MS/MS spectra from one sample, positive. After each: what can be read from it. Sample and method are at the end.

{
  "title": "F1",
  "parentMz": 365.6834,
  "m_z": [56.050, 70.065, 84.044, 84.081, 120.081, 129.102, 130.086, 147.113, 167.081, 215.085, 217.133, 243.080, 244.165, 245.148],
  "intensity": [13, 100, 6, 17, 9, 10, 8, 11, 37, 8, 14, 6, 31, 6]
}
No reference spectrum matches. No formula scored well. Fragments with one fitting formula: 147.113 C6H15N2O2+, 130.086 C6H12NO2+, 129.102 C6H13N2O+, 120.081 C8H10N+, 84.081 C5H10N+, 84.044 C4H6NO+, 70.065 C4H8N+, 56.050 C3H6N+. Commonly read as 84.081 (lysine or pipecolate immonium), 70.065 (proline immonium), though other structures fit. Elutes at 4.3 min.

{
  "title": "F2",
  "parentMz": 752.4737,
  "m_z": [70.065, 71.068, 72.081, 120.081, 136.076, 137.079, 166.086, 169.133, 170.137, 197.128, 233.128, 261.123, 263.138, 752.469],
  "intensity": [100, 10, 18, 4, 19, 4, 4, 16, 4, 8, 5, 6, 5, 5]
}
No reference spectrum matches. No formula scored well. Fragments with one fitting formula: 169.133 C9H17N2O+, 136.076 C8H10NO+, 72.081 C4H10N+, 70.065 C4H8N+. Commonly read as 136.076 (tyrosine immonium), 70.065 (proline immonium), though other structures fit. Elutes at 4.4 min.

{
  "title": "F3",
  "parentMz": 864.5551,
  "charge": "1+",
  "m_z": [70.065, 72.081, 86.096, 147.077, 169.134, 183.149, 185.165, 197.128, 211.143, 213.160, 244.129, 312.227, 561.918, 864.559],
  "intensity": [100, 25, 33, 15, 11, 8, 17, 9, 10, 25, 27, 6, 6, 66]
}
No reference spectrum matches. No formula scored well. Fragments with one fitting formula: 169.134 C9H17N2O+, 147.077 C5H11N2O3+, 86.096 C5H12N+, 72.081 C4H10N+, 70.065 C4H8N+. Commonly read as 86.096 (leucine or isoleucine immonium), 70.065 (proline immonium), though other structures fit. Elutes at 4.7 min.

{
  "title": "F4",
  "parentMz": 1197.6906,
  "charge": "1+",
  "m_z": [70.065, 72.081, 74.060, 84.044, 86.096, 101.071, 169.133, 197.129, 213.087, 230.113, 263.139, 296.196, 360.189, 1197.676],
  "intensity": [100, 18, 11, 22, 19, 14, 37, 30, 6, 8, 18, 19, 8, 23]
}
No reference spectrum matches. No formula scored well. Fragments with one fitting formula: 169.133 C9H17N2O+, 101.071 C4H9N2O+, 86.096 C5H12N+, 84.044 C4H6NO+, 74.060 C3H8NO+, 72.081 C4H10N+, 70.065 C4H8N+. Commonly read as 86.096 (leucine or isoleucine immonium), 84.044 (glutamate or glutamine fragment), 70.065 (proline immonium), though other structures fit. Elutes at 4.9 min.

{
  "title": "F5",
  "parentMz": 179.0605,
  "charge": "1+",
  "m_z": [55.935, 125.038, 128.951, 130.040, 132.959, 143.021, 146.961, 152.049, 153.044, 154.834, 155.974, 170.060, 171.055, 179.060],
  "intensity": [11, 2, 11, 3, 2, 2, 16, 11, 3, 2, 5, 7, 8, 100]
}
The ion is C12H7N2+. May be an in-source fragment. Elutes at 5.0 min.

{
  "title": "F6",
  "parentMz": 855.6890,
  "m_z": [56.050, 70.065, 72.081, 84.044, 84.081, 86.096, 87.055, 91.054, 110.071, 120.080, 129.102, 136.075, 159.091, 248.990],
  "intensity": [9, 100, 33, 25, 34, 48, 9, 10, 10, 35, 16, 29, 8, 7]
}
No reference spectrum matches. No formula scored well. Fragments with one fitting formula: 159.091 C10H11N2+, 136.075 C8H10NO+, 129.102 C6H13N2O+, 120.080 C8H10N+, 110.071 C5H8N3+, 91.054 C7H7+, 87.055 C3H7N2O+, 86.096 C5H12N+, 84.081 C5H10N+, 84.044 C4H6NO+, 72.081 C4H10N+, 70.065 C4H8N+, 56.050 C3H6N+. Commonly read as 136.075 (tyrosine immonium), 120.080 (phenylalanine immonium), 86.096 (leucine or isoleucine immonium), though other structures fit. Elutes at 5.1 min.

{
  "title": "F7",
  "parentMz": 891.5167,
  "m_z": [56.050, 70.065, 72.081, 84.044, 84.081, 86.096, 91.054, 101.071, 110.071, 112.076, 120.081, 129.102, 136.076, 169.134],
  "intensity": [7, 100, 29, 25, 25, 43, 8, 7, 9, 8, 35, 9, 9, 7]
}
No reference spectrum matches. No formula scored well. Fragments with one fitting formula: 169.134 C9H17N2O+, 136.076 C8H10NO+, 129.102 C6H13N2O+, 120.081 C8H10N+, 112.076 C6H10NO+, 110.071 C5H8N3+, 101.071 C4H9N2O+, 91.054 C7H7+, 86.096 C5H12N+, 84.081 C5H10N+, 84.044 C4H6NO+, 72.081 C4H10N+, 70.065 C4H8N+, 56.050 C3H6N+. Commonly read as 120.081 (phenylalanine immonium), 86.096 (leucine or isoleucine immonium), 84.081 (lysine or pipecolate immonium), though other structures fit. Elutes at 5.1 min.

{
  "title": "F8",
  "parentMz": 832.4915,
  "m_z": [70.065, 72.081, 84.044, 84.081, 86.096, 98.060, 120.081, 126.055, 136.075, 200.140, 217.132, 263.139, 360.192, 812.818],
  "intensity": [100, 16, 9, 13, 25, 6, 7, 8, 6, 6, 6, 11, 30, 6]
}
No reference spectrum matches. No formula scored well. Fragments with one fitting formula: 136.075 C8H10NO+, 126.055 C6H8NO2+, 120.081 C8H10N+, 98.060 C5H8NO+, 86.096 C5H12N+, 84.081 C5H10N+, 84.044 C4H6NO+, 72.081 C4H10N+, 70.065 C4H8N+. Commonly read as 86.096 (leucine or isoleucine immonium), 70.065 (proline immonium), though other structures fit. Elutes at 5.1 min.

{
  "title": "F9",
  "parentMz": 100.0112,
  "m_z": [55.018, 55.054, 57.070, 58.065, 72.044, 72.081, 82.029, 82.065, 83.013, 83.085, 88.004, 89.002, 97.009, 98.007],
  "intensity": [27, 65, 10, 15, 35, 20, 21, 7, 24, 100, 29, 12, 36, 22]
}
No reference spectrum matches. No formula scored well. Elutes at 5.4 min.

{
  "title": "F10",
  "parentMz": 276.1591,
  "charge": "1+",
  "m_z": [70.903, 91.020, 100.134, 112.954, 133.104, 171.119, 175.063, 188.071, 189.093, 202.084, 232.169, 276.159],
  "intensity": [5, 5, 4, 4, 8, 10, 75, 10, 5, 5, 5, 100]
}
Ion formula probably C16H22NO3+. Another ion of the same compound would help confirm this. (p = 0.82). Elutes at 6.5 min.
Peak assignments: m/z 276.159 C16H22NO3+ precursor | m/z 232.169 C15H22NO+ | m/z 188.071 C11H10NO2+ | m/z 175.063 C10H9NO2+•

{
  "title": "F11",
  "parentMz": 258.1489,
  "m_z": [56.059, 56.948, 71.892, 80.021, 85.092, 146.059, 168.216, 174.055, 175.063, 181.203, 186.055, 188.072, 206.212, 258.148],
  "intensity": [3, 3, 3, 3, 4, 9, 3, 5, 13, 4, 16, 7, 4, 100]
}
Ion formula probably C16H20NO2+. The call may need more than this one scan. (p = 0.84). Elutes at 7.5 min.
Peak assignments: m/z 258.148 C16H20NO2+ precursor | m/z 186.055 C11H8NO2+ | m/z 175.063 C10H9NO2+• | m/z 174.055 C10H8NO2+ | m/z 146.059 C9H8NO+

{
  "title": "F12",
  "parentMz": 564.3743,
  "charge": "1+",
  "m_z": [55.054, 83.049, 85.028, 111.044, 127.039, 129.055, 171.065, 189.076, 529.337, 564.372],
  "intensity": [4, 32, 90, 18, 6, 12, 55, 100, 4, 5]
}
Ion C28H54NO10+, likely [M+NH4]+ of C28H50O10; structure open. This scan alone may not settle the call. (p = 0.93). Elutes at 8.2 min.
Peak assignments: m/z 564.372 C28H54NO10+ precursor | m/z 189.076 C8H13O5+ | m/z 171.065 C8H11O4+ | m/z 129.055 C6H9O3+ | m/z 127.039 C6H7O3+ | m/z 111.044 C6H7O2+ | m/z 85.028 C4H5O2+ | m/z 83.049 C5H7O+
Possible structures for C28H50O10 [M+NH4]+ (probability): CCCCCCCC(CC(=O)O)OC(=O)CC(CCCCCCC)OC1OC(C)C(O)C(OC(C)=O)C1O (in silico), p=0.14 | none of these, p=0.86

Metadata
Species: Pseudomonas aeruginosa
MS platform: Q Exactive
Study design: Eight clinical Pseudomonas aeruginosa isolates from cystic fibrosis patients were cultured in LB and extracted with three solvent methods to profile specialized metabolites such as quinolones, rhamnolipids, phenazines and pyochelins. Extraction solvent effects on metabolite diversity were compared.
Health: cystic fibrosis clinical isolate
Material: culture
Extract: ethanol
Medium: Lysogeny Broth (LB)
Strain: isolate VVP77
Project: P aeruginosa specialized metabolome
